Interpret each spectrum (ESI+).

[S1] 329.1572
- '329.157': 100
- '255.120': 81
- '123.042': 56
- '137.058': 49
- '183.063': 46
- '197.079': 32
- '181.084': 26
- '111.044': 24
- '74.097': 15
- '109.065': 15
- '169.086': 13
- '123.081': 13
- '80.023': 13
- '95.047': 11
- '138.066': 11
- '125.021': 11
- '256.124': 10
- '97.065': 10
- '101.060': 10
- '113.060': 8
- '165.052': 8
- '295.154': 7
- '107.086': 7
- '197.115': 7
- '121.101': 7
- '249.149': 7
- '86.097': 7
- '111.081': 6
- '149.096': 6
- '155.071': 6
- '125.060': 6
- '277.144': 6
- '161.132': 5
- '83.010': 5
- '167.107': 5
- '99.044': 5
C14H26NaO7+; most likely C14H26O7 as [M+Na]+. No structure assigned. RT 2.9 min.
Peak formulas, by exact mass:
m/z 329.157 precursor
m/z 255.120 C11H20NaO5+
m/z 197.115 C9H18NaO3+
m/z 197.079 C8H14NaO4+
m/z 183.063 C7H12NaO4+
m/z 181.084 C8H14NaO3+
m/z 169.086 C9H13O3+
m/z 167.107 C10H15O2+
m/z 165.052 C7H10NaO3+
m/z 161.132 C12H17+
m/z 155.071 C8H11O3+
m/z 149.096 C10H13O+
m/z 137.058 C6H10NaO2+
m/z 125.060 C7H9O2+
m/z 125.021 C4H6NaO3+
m/z 123.042 C5H8NaO2+
m/z 113.060 C6H9O2+
m/z 111.081 C7H11O+
m/z 111.044 C6H7O2+
m/z 109.065 C7H9O+
m/z 107.086 C8H11+
m/z 101.060 C5H9O2+
m/z 99.044 C5H7O2+
m/z 97.065 C6H9O+
m/z 95.047 C4H8NaO+
m/z 83.010 C2H4NaO2+

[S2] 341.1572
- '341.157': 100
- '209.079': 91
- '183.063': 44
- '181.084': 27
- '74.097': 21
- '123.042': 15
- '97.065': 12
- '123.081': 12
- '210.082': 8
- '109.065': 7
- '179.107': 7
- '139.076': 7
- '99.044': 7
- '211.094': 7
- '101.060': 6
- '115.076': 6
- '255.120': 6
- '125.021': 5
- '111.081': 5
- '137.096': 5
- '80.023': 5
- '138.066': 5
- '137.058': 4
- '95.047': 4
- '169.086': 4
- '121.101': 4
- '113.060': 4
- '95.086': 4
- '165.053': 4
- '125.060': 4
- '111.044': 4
C15H26NaO7+; most likely C15H26O7 as [M+Na]+. No structure assigned. RT 2.9 min.
Peak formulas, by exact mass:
m/z 341.157 precursor
m/z 255.120 C11H20NaO5+
m/z 211.094 C9H16NaO4+
m/z 209.079 C9H14NaO4+
m/z 183.063 C7H12NaO4+
m/z 181.084 C8H14NaO3+
m/z 179.107 C11H15O2+
m/z 169.086 C9H13O3+
m/z 165.053 C7H10NaO3+
m/z 139.076 C8H11O2+
m/z 137.058 C6H10NaO2+
m/z 125.060 C7H9O2+
m/z 125.021 C4H6NaO3+
m/z 123.042 C5H8NaO2+
m/z 115.076 C6H11O2+
m/z 113.060 C6H9O2+
m/z 111.081 C7H11O+
m/z 111.044 C6H7O2+
m/z 109.065 C7H9O+
m/z 101.060 C5H9O2+
m/z 99.044 C5H7O2+
m/z 97.065 C6H9O+
m/z 95.086 C7H11+
m/z 95.047 C4H8NaO+

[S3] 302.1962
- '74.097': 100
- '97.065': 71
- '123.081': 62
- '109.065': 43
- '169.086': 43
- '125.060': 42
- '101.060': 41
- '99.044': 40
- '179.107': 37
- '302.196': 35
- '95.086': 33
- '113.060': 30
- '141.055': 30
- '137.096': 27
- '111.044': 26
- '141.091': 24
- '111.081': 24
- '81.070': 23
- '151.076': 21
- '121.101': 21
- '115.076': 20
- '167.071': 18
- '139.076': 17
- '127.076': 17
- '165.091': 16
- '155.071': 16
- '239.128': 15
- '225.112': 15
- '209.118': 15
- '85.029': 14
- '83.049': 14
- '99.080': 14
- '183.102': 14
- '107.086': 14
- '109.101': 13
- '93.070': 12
Ion formula probably C15H28NO5+. This scan alone may not settle the call. RT 2.9 min.
Peak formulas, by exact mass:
m/z 302.196 precursor
m/z 239.128 C13H19O4+
m/z 225.112 C12H17O4+
m/z 209.118 C12H17O3+
m/z 183.102 C10H15O3+
m/z 169.086 C9H13O3+
m/z 165.091 C10H13O2+
m/z 155.071 C8H11O3+
m/z 151.076 C9H11O2+
m/z 141.091 C8H13O2+
m/z 141.055 C7H9O3+
m/z 139.076 C8H11O2+
m/z 127.076 C7H11O2+
m/z 125.060 C7H9O2+
m/z 115.076 C6H11O2+
m/z 113.060 C6H9O2+
m/z 111.081 C7H11O+
m/z 111.044 C6H7O2+
m/z 109.101 C8H13+
m/z 109.065 C7H9O+
m/z 107.086 C8H11+
m/z 101.060 C5H9O2+
m/z 99.080 C6H11O+
m/z 99.044 C5H7O2+
m/z 97.065 C6H9O+
m/z 95.086 C7H11+
m/z 93.070 C7H9+
m/z 85.029 C4H5O2+
m/z 83.049 C5H7O+
m/z 81.070 C6H9+

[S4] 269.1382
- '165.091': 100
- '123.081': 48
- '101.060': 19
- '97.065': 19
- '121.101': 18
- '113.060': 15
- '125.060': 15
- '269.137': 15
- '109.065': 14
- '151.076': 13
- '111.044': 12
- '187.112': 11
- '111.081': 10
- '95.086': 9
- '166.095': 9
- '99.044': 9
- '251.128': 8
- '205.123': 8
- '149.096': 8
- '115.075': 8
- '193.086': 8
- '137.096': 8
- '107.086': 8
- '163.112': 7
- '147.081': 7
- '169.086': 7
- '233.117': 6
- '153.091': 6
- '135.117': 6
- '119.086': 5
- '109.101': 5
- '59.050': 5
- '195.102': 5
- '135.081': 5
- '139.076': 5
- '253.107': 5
Ion formula C14H21O5+; adduct and structure open. This scan alone may not settle the call. RT 2.9 min.
Peak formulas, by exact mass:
m/z 269.137 precursor
m/z 253.107 C13H17O5+
m/z 251.128 C14H19O4+
m/z 233.117 C14H17O3+
m/z 205.123 C13H17O2+
m/z 195.102 C11H15O3+
m/z 193.086 C11H13O3+
m/z 187.112 C13H15O+
m/z 169.086 C9H13O3+
m/z 165.091 C10H13O2+
m/z 163.112 C11H15O+
m/z 153.091 C9H13O2+
m/z 151.076 C9H11O2+
m/z 149.096 C10H13O+
m/z 147.081 C10H11O+
m/z 139.076 C8H11O2+
m/z 135.117 C10H15+
m/z 135.081 C9H11O+
m/z 125.060 C7H9O2+
m/z 119.086 C9H11+
m/z 115.075 C6H11O2+
m/z 113.060 C6H9O2+
m/z 111.081 C7H11O+
m/z 111.044 C6H7O2+
m/z 109.101 C8H13+
m/z 109.065 C7H9O+
m/z 107.086 C8H11+
m/z 101.060 C5H9O2+
m/z 99.044 C5H7O2+
m/z 97.065 C6H9O+
m/z 95.086 C7H11+
m/z 59.050 C3H7O+

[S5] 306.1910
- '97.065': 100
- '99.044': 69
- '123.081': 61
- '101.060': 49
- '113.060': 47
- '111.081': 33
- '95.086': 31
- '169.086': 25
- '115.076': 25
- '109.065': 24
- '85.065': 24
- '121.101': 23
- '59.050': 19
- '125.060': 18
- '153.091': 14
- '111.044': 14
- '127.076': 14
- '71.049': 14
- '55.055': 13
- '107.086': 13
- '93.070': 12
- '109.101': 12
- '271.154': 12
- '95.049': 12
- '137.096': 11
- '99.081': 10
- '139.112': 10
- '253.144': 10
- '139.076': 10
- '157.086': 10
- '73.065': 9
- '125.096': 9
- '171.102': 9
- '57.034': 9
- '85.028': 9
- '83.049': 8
C14H28NO6+; most likely C14H24O6 as [M+NH4]+. No structure assigned. RT 2.9 min.
Peak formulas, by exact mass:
m/z 271.154 C14H23O5+
m/z 253.144 C14H21O4+
m/z 171.102 C9H15O3+
m/z 157.086 C8H13O3+
m/z 153.091 C9H13O2+
m/z 139.112 C9H15O+
m/z 139.076 C8H11O2+
m/z 127.076 C7H11O2+
m/z 125.096 C8H13O+
m/z 125.060 C7H9O2+
m/z 115.076 C6H11O2+
m/z 113.060 C6H9O2+
m/z 111.081 C7H11O+
m/z 111.044 C6H7O2+
m/z 109.101 C8H13+
m/z 109.065 C7H9O+
m/z 107.086 C8H11+
m/z 101.060 C5H9O2+
m/z 99.081 C6H11O+
m/z 99.044 C5H7O2+
m/z 97.065 C6H9O+
m/z 95.086 C7H11+
m/z 95.049 C6H7O+
m/z 93.070 C7H9+
m/z 85.065 C5H9O+
m/z 85.028 C4H5O2+
m/z 83.049 C5H7O+
m/z 73.065 C4H9O+
m/z 71.049 C4H7O+
m/z 59.050 C3H7O+
m/z 57.034 C3H5O+
m/z 55.055 C4H7+

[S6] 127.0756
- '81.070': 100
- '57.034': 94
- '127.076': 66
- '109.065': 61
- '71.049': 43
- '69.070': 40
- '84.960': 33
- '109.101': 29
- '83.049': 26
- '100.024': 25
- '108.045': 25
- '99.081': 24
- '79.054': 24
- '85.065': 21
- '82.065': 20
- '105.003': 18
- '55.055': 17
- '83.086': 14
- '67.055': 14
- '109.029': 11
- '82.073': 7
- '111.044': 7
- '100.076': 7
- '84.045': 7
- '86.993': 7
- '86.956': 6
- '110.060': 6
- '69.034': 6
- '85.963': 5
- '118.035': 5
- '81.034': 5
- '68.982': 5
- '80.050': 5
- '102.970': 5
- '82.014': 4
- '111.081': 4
C7H11O2+; most likely C7H10O2 as [M+H]+. No structure assigned. RT 2.9 min.
Peak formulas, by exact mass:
m/z 127.076 precursor
m/z 111.044 C6H7O2+
m/z 109.065 C7H9O+
m/z 99.081 C6H11O+
m/z 85.065 C5H9O+
m/z 83.086 C6H11+
m/z 83.049 C5H7O+
m/z 81.070 C6H9+
m/z 81.034 C5H5O+
m/z 79.054 C6H7+
m/z 71.049 C4H7O+
m/z 69.070 C5H9+
m/z 69.034 C4H5O+
m/z 67.055 C5H7+
m/z 57.034 C3H5O+
m/z 55.055 C4H7+

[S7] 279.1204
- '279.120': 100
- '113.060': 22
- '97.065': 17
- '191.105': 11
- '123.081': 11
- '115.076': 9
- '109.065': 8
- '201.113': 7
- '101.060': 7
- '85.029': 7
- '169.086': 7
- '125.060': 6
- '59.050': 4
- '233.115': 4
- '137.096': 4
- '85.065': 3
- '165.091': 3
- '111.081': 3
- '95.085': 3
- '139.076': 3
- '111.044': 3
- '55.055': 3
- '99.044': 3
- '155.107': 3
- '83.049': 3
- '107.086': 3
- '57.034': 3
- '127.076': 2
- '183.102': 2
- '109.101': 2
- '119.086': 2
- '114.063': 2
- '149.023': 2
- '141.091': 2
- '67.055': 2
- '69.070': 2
Ion formula probably C13H20NaO5+. RT 2.9 min.
Peak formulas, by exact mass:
m/z 279.120 precursor
m/z 233.115 C12H18NaO3+
m/z 201.113 C10H17O4+
m/z 191.105 C10H16NaO2+
m/z 183.102 C10H15O3+
m/z 169.086 C9H13O3+
m/z 165.091 C10H13O2+
m/z 155.107 C9H15O2+
m/z 149.023 C8H5O3+
m/z 141.091 C8H13O2+
m/z 139.076 C8H11O2+
m/z 127.076 C7H11O2+
m/z 125.060 C7H9O2+
m/z 119.086 C9H11+
m/z 115.076 C6H11O2+
m/z 113.060 C6H9O2+
m/z 111.081 C7H11O+
m/z 111.044 C6H7O2+
m/z 109.101 C8H13+
m/z 109.065 C7H9O+
m/z 107.086 C8H11+
m/z 101.060 C5H9O2+
m/z 99.044 C5H7O2+
m/z 97.065 C6H9O+
m/z 95.085 C7H11+
m/z 85.065 C5H9O+
m/z 85.029 C4H5O2+
m/z 83.049 C5H7O+
m/z 69.070 C5H9+
m/z 67.055 C5H7+
m/z 59.050 C3H7O+
m/z 57.034 C3H5O+
m/z 55.055 C4H7+

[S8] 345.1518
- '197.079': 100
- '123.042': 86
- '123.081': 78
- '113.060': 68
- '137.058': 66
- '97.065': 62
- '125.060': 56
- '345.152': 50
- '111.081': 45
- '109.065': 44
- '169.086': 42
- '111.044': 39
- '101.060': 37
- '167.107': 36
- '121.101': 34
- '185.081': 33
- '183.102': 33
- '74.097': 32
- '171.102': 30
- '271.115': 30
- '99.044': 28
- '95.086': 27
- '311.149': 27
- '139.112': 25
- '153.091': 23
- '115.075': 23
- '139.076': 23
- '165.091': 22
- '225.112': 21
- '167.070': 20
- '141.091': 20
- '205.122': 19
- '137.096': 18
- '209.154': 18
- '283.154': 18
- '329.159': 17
Low-mass fragments fit 171.102 C9H15O3+, 141.091 C8H13O2+, 139.112 C9H15O+, 139.076 C8H11O2+, 125.060 C7H9O2+, 115.075 C6H11O2+, 113.060 C6H9O2+, 111.081 C7H11O+, 111.044 C6H7O2+, 109.065 C7H9O+, 101.060 C5H9O2+, 99.044 C5H7O2+, 97.065 C6H9O+, 95.086 C7H11+, 74.097 C4H12N+. RT 2.9 min.

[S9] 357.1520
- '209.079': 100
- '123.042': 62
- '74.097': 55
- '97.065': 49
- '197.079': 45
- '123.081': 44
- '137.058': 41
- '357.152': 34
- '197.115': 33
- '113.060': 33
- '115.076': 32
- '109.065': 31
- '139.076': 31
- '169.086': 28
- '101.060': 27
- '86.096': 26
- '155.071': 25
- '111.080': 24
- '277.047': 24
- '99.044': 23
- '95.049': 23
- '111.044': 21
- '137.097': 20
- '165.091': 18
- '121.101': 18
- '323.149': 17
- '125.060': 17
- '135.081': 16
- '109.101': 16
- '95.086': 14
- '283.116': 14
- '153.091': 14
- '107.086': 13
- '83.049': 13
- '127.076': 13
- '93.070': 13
Low-mass fragments fit 155.071 C8H11O3+, 139.076 C8H11O2+, 135.081 C9H11O+, 127.076 C7H11O2+, 125.060 C7H9O2+, 115.076 C6H11O2+, 113.060 C6H9O2+, 111.080 C7H11O+, 111.044 C6H7O2+, 109.101 C8H13+, 109.065 C7H9O+, 107.086 C8H11+, 101.060 C5H9O2+, 99.044 C5H7O2+, 97.065 C6H9O+, 95.086 C7H11+, 95.049 C6H7O+, 93.070 C7H9+, 86.096 C5H12N+, 83.049 C5H7O+, 74.097 C4H12N+. Commonly read as 86.096 (leucine or isoleucine immonium), though other structures fit. RT 3.0 min.

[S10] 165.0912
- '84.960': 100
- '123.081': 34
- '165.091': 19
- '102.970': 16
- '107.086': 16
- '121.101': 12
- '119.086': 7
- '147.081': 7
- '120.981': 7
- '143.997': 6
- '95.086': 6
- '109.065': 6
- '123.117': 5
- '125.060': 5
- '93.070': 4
Ion formula C10H13O2+; adduct and structure open. Some main peaks are unassigned, so the spectrum may be mixed. RT 3.0 min.

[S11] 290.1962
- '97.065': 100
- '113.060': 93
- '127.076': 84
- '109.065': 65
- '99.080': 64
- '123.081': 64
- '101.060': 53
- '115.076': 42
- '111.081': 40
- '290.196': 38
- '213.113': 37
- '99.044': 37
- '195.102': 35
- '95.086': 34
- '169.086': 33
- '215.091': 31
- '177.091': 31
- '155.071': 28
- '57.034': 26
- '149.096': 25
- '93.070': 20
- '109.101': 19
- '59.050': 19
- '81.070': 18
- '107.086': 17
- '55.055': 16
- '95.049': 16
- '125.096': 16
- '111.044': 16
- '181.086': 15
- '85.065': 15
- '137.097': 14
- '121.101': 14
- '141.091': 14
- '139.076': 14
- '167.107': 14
C14H28NO5+; most likely C14H24O5 as [M+NH4]+. No structure assigned. This scan alone may not settle the call. RT 3.0 min.
Peak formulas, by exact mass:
m/z 290.196 precursor
m/z 213.113 C11H17O4+
m/z 195.102 C11H15O3+
m/z 177.091 C11H13O2+
m/z 155.071 C8H11O3+
m/z 149.096 C10H13O+
m/z 141.091 C8H13O2+
m/z 139.076 C8H11O2+
m/z 127.076 C7H11O2+
m/z 125.096 C8H13O+
m/z 115.076 C6H11O2+
m/z 113.060 C6H9O2+
m/z 111.081 C7H11O+
m/z 111.044 C6H7O2+
m/z 109.101 C8H13+
m/z 109.065 C7H9O+
m/z 107.086 C8H11+
m/z 101.060 C5H9O2+
m/z 99.080 C6H11O+
m/z 99.044 C5H7O2+
m/z 97.065 C6H9O+
m/z 95.086 C7H11+
m/z 95.049 C6H7O+
m/z 93.070 C7H9+
m/z 85.065 C5H9O+
m/z 81.070 C6H9+
m/z 59.050 C3H7O+
m/z 57.034 C3H5O+
m/z 55.055 C4H7+

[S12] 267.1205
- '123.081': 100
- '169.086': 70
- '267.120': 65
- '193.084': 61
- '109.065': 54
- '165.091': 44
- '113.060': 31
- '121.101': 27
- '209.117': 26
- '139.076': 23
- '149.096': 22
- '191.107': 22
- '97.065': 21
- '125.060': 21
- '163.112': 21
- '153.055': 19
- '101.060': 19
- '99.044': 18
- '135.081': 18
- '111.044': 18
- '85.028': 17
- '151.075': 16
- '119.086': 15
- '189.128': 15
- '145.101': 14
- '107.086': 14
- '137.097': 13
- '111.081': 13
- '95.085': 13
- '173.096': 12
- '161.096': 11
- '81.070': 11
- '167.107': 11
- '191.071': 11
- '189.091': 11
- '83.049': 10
C12H20NaO5+; most likely C12H20O5 as [M+Na]+. No structure assigned. RT 3.0 min.
Peak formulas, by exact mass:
m/z 267.120 precursor
m/z 209.117 C12H17O3+
m/z 193.084 C9H14NaO3+
m/z 191.107 C12H15O2+
m/z 189.091 C12H13O2+
m/z 173.096 C12H13O+
m/z 169.086 C9H13O3+
m/z 167.107 C10H15O2+
m/z 165.091 C10H13O2+
m/z 163.112 C11H15O+
m/z 161.096 C11H13O+
m/z 153.055 C8H9O3+
m/z 151.075 C9H11O2+
m/z 149.096 C10H13O+
m/z 145.101 C11H13+
m/z 139.076 C8H11O2+
m/z 135.081 C9H11O+
m/z 125.060 C7H9O2+
m/z 119.086 C9H11+
m/z 113.060 C6H9O2+
m/z 111.081 C7H11O+
m/z 111.044 C6H7O2+
m/z 109.065 C7H9O+
m/z 107.086 C8H11+
m/z 101.060 C5H9O2+
m/z 99.044 C5H7O2+
m/z 97.065 C6H9O+
m/z 95.085 C7H11+
m/z 85.028 C4H5O2+
m/z 83.049 C5H7O+
m/z 81.070 C6H9+

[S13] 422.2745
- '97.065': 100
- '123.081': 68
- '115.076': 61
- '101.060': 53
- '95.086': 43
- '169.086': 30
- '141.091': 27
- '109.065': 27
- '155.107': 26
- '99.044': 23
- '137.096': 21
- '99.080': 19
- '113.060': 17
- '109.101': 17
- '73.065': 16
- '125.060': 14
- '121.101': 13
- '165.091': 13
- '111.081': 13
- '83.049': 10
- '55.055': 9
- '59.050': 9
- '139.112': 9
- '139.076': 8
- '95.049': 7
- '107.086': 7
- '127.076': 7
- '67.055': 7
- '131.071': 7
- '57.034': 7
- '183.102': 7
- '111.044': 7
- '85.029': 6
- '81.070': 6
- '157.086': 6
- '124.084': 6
C20H40NO8+; most likely C20H36O8 as [M+NH4]+. No structure assigned. RT 3.0 min.
Peak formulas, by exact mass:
m/z 183.102 C10H15O3+
m/z 169.086 C9H13O3+
m/z 165.091 C10H13O2+
m/z 157.086 C8H13O3+
m/z 155.107 C9H15O2+
m/z 141.091 C8H13O2+
m/z 139.112 C9H15O+
m/z 139.076 C8H11O2+
m/z 131.071 C6H11O3+
m/z 127.076 C7H11O2+
m/z 125.060 C7H9O2+
m/z 115.076 C6H11O2+
m/z 113.060 C6H9O2+
m/z 111.081 C7H11O+
m/z 111.044 C6H7O2+
m/z 109.101 C8H13+
m/z 109.065 C7H9O+
m/z 107.086 C8H11+
m/z 101.060 C5H9O2+
m/z 99.080 C6H11O+
m/z 99.044 C5H7O2+
m/z 97.065 C6H9O+
m/z 95.086 C7H11+
m/z 95.049 C6H7O+
m/z 85.029 C4H5O2+
m/z 83.049 C5H7O+
m/z 81.070 C6H9+
m/z 73.065 C4H9O+
m/z 67.055 C5H7+
m/z 59.050 C3H7O+
m/z 57.034 C3H5O+
m/z 55.055 C4H7+

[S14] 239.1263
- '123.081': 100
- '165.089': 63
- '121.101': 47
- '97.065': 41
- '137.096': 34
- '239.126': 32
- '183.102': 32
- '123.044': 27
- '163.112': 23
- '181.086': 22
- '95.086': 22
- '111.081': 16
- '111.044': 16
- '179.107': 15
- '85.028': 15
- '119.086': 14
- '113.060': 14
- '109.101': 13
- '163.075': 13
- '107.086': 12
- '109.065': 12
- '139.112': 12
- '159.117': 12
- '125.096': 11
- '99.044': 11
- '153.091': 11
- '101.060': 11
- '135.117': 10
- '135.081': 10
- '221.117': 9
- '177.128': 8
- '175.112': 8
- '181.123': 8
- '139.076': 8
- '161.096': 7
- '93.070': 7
C11H20NaO4+; most likely C11H20O4 as [M+Na]+. No structure assigned. This scan alone may not settle the call. RT 3.1 min.
Peak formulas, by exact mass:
m/z 239.126 precursor
m/z 183.102 C10H15O3+
m/z 181.123 C11H17O2+
m/z 179.107 C11H15O2+
m/z 165.089 C8H14NaO2+
m/z 163.112 C11H15O+
m/z 161.096 C11H13O+
m/z 153.091 C9H13O2+
m/z 139.112 C9H15O+
m/z 139.076 C8H11O2+
m/z 135.117 C10H15+
m/z 135.081 C9H11O+
m/z 125.096 C8H13O+
m/z 123.044 C7H7O2+
m/z 119.086 C9H11+
m/z 113.060 C6H9O2+
m/z 111.081 C7H11O+
m/z 111.044 C6H7O2+
m/z 109.101 C8H13+
m/z 109.065 C7H9O+
m/z 107.086 C8H11+
m/z 101.060 C5H9O2+
m/z 99.044 C5H7O2+
m/z 97.065 C6H9O+
m/z 95.086 C7H11+
m/z 93.070 C7H9+
m/z 85.028 C4H5O2+

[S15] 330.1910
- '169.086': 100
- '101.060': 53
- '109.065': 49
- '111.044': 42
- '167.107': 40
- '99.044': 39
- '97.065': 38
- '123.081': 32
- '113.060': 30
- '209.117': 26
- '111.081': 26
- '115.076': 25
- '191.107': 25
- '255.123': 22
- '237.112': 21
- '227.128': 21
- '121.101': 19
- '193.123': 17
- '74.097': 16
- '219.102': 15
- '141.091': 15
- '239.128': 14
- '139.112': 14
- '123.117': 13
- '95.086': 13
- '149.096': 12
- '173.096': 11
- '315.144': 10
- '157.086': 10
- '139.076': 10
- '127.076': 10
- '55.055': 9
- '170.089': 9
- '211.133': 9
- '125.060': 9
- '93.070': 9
Ion formula probably C16H28NO6+. RT 3.1 min.
Peak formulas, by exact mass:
m/z 255.123 C13H19O5+
m/z 239.128 C13H19O4+
m/z 237.112 C13H17O4+
m/z 227.128 C12H19O4+
m/z 219.102 C13H15O3+
m/z 211.133 C12H19O3+
m/z 209.117 C12H17O3+
m/z 193.123 C12H17O2+
m/z 173.096 C12H13O+
m/z 169.086 C9H13O3+
m/z 167.107 C10H15O2+
m/z 157.086 C8H13O3+
m/z 149.096 C10H13O+
m/z 141.091 C8H13O2+
m/z 139.112 C9H15O+
m/z 139.076 C8H11O2+
m/z 127.076 C7H11O2+
m/z 125.060 C7H9O2+
m/z 123.117 C9H15+
m/z 115.076 C6H11O2+
m/z 113.060 C6H9O2+
m/z 111.081 C7H11O+
m/z 111.044 C6H7O2+
m/z 109.065 C7H9O+
m/z 101.060 C5H9O2+
m/z 99.044 C5H7O2+
m/z 97.065 C6H9O+
m/z 95.086 C7H11+
m/z 93.070 C7H9+
m/z 74.097 C4H12N+
m/z 55.055 C4H7+

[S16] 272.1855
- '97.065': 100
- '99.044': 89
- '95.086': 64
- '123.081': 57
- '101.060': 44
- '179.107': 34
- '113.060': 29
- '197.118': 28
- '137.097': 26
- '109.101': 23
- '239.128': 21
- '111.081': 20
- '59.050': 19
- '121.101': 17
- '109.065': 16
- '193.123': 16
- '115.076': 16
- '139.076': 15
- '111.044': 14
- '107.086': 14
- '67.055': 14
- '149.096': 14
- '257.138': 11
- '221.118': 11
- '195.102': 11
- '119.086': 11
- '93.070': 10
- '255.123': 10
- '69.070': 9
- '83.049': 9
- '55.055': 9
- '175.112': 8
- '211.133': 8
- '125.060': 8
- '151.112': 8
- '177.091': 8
C14H26NO4+; most likely C14H22O4 as [M+NH4]+. No structure assigned. RT 3.1 min.
Peak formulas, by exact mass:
m/z 211.133 C12H19O3+
m/z 197.118 C11H17O3+
m/z 195.102 C11H15O3+
m/z 193.123 C12H17O2+
m/z 179.107 C11H15O2+
m/z 177.091 C11H13O2+
m/z 175.112 C12H15O+
m/z 151.112 C10H15O+
m/z 149.096 C10H13O+
m/z 139.076 C8H11O2+
m/z 125.060 C7H9O2+
m/z 119.086 C9H11+
m/z 115.076 C6H11O2+
m/z 113.060 C6H9O2+
m/z 111.081 C7H11O+
m/z 111.044 C6H7O2+
m/z 109.101 C8H13+
m/z 109.065 C7H9O+
m/z 107.086 C8H11+
m/z 101.060 C5H9O2+
m/z 99.044 C5H7O2+
m/z 97.065 C6H9O+
m/z 95.086 C7H11+
m/z 93.070 C7H9+
m/z 83.049 C5H7O+
m/z 69.070 C5H9+
m/z 67.055 C5H7+
m/z 59.050 C3H7O+
m/z 55.055 C4H7+

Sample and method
Sample origin: Mus musculus
Acquired on: Q Exactive
Sample metadata: material: feces; treatment: mono-colonized with Clostridium scindens
Project: Mono-Colonized GF Reporter Mice
Tags: Germ-free, Mouse
Accession: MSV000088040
